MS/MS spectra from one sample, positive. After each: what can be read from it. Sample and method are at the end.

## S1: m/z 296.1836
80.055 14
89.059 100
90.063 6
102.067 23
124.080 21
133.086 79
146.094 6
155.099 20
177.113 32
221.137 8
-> Low-mass fragments fit 133.086 C6H13O3+, 89.059 C4H9O2+. Commonly read as 133.086 (polyethylene glycol unit), 89.059 (polyethylene glycol unit), though other structures fit. Formula: undetermined. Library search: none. Elutes at 170 s.

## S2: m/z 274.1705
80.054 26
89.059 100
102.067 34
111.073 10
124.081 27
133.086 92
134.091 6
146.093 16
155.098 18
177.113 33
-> Formula: undetermined. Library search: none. Elutes at 165 s.

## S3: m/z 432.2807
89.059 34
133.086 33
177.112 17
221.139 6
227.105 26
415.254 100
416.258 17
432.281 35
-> Precursor loses NH3 to 415.254. [M+NH4]+ of C18H38O10, probably Nonaethylene glycol, OCCOCCOCCOCCOCCOCCOCCOCCOCCO. Confidence 0.87. Elutes at 146 s.
Ranked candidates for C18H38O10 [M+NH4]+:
Nonaethylene glycol, OCCOCCOCCOCCOCCOCCOCCOCCOCCO: 0.87
other: 0.13

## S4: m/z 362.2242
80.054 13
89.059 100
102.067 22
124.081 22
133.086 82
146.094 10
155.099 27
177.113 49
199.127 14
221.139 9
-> Low-mass fragments fit 133.086 C6H13O3+, 89.059 C4H9O2+. Commonly read as 133.086 (polyethylene glycol unit), 89.059 (polyethylene glycol unit), though other structures fit. Formula: undetermined. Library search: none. Elutes at 179 s.

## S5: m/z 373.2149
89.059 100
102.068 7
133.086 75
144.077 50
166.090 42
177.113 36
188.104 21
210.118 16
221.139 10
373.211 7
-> Probably not a sample metabolite as such: magnesium adduct ion, MgC11H33N4O8+. Confidence 0.58. Elutes at 181 s.

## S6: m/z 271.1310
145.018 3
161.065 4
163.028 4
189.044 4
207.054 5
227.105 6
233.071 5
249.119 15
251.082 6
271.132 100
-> Probably not a sample metabolite as such: calcium adduct ion, CaC9H24N2O3Na+. Confidence 0.55. Elutes at 158 s.

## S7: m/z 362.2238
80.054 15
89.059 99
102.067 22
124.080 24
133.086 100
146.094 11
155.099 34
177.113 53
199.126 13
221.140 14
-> Low-mass fragments fit 133.086 C6H13O3+, 89.059 C4H9O2+. Commonly read as 133.086 (polyethylene glycol unit), 89.059 (polyethylene glycol unit), though other structures fit. Formula: undetermined. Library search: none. Elutes at 181 s.

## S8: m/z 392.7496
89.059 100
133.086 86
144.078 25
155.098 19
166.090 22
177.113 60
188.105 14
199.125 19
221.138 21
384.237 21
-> Low-mass fragments fit 133.086 C6H13O3+, 89.059 C4H9O2+. Commonly read as 133.086 (polyethylene glycol unit), 89.059 (polyethylene glycol unit), though other structures fit. Formula: undetermined. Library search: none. Elutes at 184 s.

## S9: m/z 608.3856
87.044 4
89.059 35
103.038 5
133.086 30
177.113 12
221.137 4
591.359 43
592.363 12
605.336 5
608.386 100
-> Precursor loses NH3 to 591.359. [M+NH4]+ of C26H54O14, probably HO-PEG13-OH, OCCOCCOCCOCCOCCOCCOCCOCCOCCOCCOCCOCCOCCO. Confidence 0.86. Elutes at 171 s.
Ranked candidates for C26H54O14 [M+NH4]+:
HO-PEG13-OH, OCCOCCOCCOCCOCCOCCOCCOCCOCCOCCOCCOCCOCCO: 0.86
other: 0.14

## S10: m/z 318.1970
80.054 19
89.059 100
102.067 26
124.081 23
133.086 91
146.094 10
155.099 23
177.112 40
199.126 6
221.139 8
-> Low-mass fragments fit 89.059 C4H9O2+. Commonly read as 89.059 (polyethylene glycol unit), though other structures fit. Formula: undetermined. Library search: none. Elutes at 173 s.

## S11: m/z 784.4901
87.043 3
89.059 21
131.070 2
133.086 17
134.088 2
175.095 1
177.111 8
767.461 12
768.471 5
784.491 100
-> Precursor loses NH3 to 767.461. Main product ions: 133.086 C6H13O3+, 89.059 C4H9O2+. [M+NH4]+ of C34H70O18, probably HO-PEG17-OH, OCCOCCOCCOCCOCCOCCOCCOCCOCCOCCOCCOCCOCCOCCOCCOCCOCCO. Confidence 0.81. Elutes at 184 s.
Ranked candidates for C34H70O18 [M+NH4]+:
HO-PEG17-OH, OCCOCCOCCOCCOCCOCCOCCOCCOCCOCCOCCOCCOCCOCCOCCOCCOCCO: 0.81
other: 0.19

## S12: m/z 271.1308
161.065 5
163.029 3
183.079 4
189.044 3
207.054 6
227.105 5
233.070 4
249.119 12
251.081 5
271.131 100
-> Probably not a sample metabolite as such: calcium adduct ion, CaC9H24N2O3Na+. Confidence 0.55. Elutes at 160 s.

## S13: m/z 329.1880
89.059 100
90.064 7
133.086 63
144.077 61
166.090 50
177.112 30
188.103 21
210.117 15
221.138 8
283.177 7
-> Low-mass fragments fit 133.086 C6H13O3+, 89.059 C4H9O2+. Commonly read as 133.086 (polyethylene glycol unit), 89.059 (polyethylene glycol unit), though other structures fit. Formula: undetermined. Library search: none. Elutes at 173 s.

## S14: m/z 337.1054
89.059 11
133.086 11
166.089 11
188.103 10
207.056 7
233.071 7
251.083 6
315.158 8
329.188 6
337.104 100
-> Low-mass fragments fit 133.086 C6H13O3+, 89.059 C4H9O2+. Commonly read as 133.086 (polyethylene glycol unit), 89.059 (polyethylene glycol unit), though other structures fit. Formula: undetermined. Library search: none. Elutes at 175 s.

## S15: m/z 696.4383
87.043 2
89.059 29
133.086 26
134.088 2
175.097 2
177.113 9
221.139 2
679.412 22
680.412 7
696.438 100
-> Precursor loses NH3 to 679.412. [M+NH4]+ of C30H62O16, probably HO-PEG15-OH, OCCOCCOCCOCCOCCOCCOCCOCCOCCOCCOCCOCCOCCOCCOCCO. Confidence 0.76. Elutes at 178 s.
Ranked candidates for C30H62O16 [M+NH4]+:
HO-PEG15-OH, OCCOCCOCCOCCOCCOCCOCCOCCOCCOCCOCCOCCOCCOCCOCCO: 0.76
other: 0.24

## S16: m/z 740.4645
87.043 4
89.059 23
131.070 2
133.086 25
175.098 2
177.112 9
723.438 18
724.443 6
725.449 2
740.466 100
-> Precursor loses NH3 to 723.438. [M+NH4]+ of C32H66O17; best candidate, uncertain: HO-PEG16-OH, OCCOCCOCCOCCOCCOCCOCCOCCOCCOCCOCCOCCOCCOCCOCCOCCO. Confidence 0.69. Elutes at 180 s.
Ranked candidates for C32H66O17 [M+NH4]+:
HO-PEG16-OH, OCCOCCOCCOCCOCCOCCOCCOCCOCCOCCOCCOCCOCCOCCOCCOCCO: 0.69
other: 0.31

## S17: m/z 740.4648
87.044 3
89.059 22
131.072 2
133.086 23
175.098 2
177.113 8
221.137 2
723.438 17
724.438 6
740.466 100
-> Precursor loses NH3 to 723.438. Fragment formulas: 723.438 C32H67O17+, 221.137 C10H21O5+, 177.113 C8H17O4+, 133.086 C6H13O3+, 89.059 C4H9O2+, 87.044 C4H7O2+. [M+NH4]+ of C32H66O17; best candidate, uncertain: HO-PEG16-OH, OCCOCCOCCOCCOCCOCCOCCOCCOCCOCCOCCOCCOCCOCCOCCOCCO. Confidence 0.69. Elutes at 181 s.
Ranked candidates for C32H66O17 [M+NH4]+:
HO-PEG16-OH, OCCOCCOCCOCCOCCOCCOCCOCCOCCOCCOCCOCCOCCOCCOCCOCCO: 0.69
other: 0.31

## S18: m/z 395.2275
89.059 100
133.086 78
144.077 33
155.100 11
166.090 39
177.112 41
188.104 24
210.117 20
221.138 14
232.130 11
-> Ion formula probably C17H32N4NaO5+. The call may need more than this one scan. Confidence 0.54. Elutes at 184 s.

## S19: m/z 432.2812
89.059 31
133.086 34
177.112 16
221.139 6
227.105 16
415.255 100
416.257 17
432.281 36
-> Precursor loses NH3 to 415.255. Fragments: 415.255 C18H39O10+, 133.086 C6H13O3+, 89.059 C4H9O2+. [M+NH4]+ of C18H38O10, probably Nonaethylene glycol, OCCOCCOCCOCCOCCOCCOCCOCCOCCO. Likely class: Organooxygen compounds. Confidence 0.87. Elutes at 145 s.
Ranked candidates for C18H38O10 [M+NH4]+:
Nonaethylene glycol, OCCOCCOCCOCCOCCOCCOCCOCCOCCO: 0.87
other: 0.13

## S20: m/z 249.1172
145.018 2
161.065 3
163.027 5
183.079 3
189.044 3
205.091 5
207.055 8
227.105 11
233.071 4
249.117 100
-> Formula: undetermined. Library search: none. Elutes at 153 s.

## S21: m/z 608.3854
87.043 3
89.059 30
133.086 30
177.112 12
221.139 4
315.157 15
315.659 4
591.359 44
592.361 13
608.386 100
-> Precursor loses NH3 to 591.359. [M+NH4]+ of C26H54O14, probably HO-PEG13-OH, OCCOCCOCCOCCOCCOCCOCCOCCOCCOCCOCCOCCOCCO. Confidence 0.85. Elutes at 168 s.
Ranked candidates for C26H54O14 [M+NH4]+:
HO-PEG13-OH, OCCOCCOCCOCCOCCOCCOCCOCCOCCOCCOCCOCCOCCO: 0.85
other: 0.15

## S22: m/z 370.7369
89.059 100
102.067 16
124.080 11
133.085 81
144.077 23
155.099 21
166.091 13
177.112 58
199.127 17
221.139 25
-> Low-mass fragments fit 144.077 C5H10N3O2+. Formula: undetermined. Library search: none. Elutes at 182 s.

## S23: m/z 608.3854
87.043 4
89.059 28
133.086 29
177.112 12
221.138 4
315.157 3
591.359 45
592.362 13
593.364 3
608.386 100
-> Precursor loses NH3 to 591.359. Assigned ions: 591.359 C26H55O14+, 221.138 C10H21O5+, 177.112 C8H17O4+, 133.086 C6H13O3+, 89.059 C4H9O2+, 87.043 C4H7O2+. [M+NH4]+ of C26H54O14, probably HO-PEG13-OH, OCCOCCOCCOCCOCCOCCOCCOCCOCCOCCOCCOCCOCCO. Likely class: Organooxygen compounds. Confidence 0.86. Elutes at 170 s.
Ranked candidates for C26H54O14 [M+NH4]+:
HO-PEG13-OH, OCCOCCOCCOCCOCCOCCOCCOCCOCCOCCOCCOCCOCCO: 0.86
other: 0.14

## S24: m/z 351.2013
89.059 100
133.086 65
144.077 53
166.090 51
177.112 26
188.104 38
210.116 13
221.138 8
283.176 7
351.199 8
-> Low-mass fragments fit 133.086 C6H13O3+, 89.059 C4H9O2+. Commonly read as 133.086 (polyethylene glycol unit), 89.059 (polyethylene glycol unit), though other structures fit. Formula: undetermined. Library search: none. Elutes at 176 s.

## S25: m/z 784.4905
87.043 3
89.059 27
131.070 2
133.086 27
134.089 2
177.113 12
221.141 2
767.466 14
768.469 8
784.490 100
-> [M+NH4]+ of C34H70O18, probably HO-PEG17-OH, OCCOCCOCCOCCOCCOCCOCCOCCOCCOCCOCCOCCOCCOCCOCCOCCOCCO. Confidence 0.81. Elutes at 183 s.
Ranked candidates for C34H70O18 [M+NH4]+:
HO-PEG17-OH, OCCOCCOCCOCCOCCOCCOCCOCCOCCOCCOCCOCCOCCOCCOCCOCCOCCO: 0.81
other: 0.19

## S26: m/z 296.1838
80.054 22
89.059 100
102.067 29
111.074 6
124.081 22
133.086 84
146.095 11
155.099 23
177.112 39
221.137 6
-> Low-mass fragments fit 133.086 C6H13O3+, 89.059 C4H9O2+. Commonly read as 133.086 (polyethylene glycol unit), 89.059 (polyethylene glycol unit), though other structures fit. Formula: undetermined. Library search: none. Elutes at 168 s.

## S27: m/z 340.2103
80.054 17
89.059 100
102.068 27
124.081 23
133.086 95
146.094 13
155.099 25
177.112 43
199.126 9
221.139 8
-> Low-mass fragments fit 133.086 C6H13O3+, 89.059 C4H9O2+. Commonly read as 133.086 (polyethylene glycol unit), 89.059 (polyethylene glycol unit), though other structures fit. Formula: undetermined. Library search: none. Elutes at 178 s.

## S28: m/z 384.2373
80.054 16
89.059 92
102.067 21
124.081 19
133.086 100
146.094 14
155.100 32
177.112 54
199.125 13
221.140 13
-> Ion formula probably C20H34NO6+. This scan alone may not settle the call. Confidence 0.84. Elutes at 183 s.

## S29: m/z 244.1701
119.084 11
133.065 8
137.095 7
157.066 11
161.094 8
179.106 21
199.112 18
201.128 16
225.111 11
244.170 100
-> Precursor loses C2H7N to 199.112. Main product ions: 201.128 C14H17O+, 199.112 C14H15O+, 137.095 C9H13O+, 133.065 C9H9O+. The ion is C16H22NO+. Elutes at 149 s.

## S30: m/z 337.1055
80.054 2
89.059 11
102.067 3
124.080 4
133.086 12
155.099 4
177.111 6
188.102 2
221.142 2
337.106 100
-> Ion formula probably C18H18NaO5+. Possibly formed in the source. Confidence 0.73. Elutes at 178 s.

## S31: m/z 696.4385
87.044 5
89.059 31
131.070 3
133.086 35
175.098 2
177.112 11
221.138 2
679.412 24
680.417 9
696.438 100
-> Precursor loses NH3 to 679.412. [M+NH4]+ of C30H62O16, probably HO-PEG15-OH, OCCOCCOCCOCCOCCOCCOCCOCCOCCOCCOCCOCCOCCOCCOCCO. Confidence 0.76. Elutes at 176 s.
Ranked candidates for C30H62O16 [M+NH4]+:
HO-PEG15-OH, OCCOCCOCCOCCOCCOCCOCCOCCOCCOCCOCCOCCOCCOCCOCCO: 0.76
other: 0.24

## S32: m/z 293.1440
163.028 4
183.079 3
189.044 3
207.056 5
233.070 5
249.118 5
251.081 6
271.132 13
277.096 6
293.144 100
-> Probably not a sample metabolite as such: calcium adduct ion, CaC15H25O3+. Confidence 0.55. Elutes at 165 s.

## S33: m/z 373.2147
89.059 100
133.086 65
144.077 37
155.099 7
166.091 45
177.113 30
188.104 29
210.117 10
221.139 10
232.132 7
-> Probably not a sample metabolite as such: magnesium adduct ion, MgC11H33N4O8+. Confidence 0.58. Elutes at 180 s.

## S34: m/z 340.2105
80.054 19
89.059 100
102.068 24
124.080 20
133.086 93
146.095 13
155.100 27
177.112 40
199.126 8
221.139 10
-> Low-mass fragments fit 133.086 C6H13O3+, 89.059 C4H9O2+. Commonly read as 133.086 (polyethylene glycol unit), 89.059 (polyethylene glycol unit), though other structures fit. Formula: undetermined. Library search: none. Elutes at 176 s.

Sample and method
Species: Homo sapiens
Acquired on: maXis
Sample metadata: material: feces
Title: Danone fermentation study
Accession: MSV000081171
